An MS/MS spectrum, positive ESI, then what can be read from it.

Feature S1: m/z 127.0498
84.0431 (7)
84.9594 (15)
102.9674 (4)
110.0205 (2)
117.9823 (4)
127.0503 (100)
Tentative composition C5H7N2O2+. This scan alone may not settle the call. It comes off at 41 s.

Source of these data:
Organism: Mus musculus
Mass spectrometer: maXis
Time: 6 months
Genotype: Iga knockout
Method: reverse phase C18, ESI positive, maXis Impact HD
Strain: C57Bl/6
Treatment: high-fat diet
Extract: ethanol-water (9:1)
Material: feces
Antibiotics: none
Health: obese no IgA
Study: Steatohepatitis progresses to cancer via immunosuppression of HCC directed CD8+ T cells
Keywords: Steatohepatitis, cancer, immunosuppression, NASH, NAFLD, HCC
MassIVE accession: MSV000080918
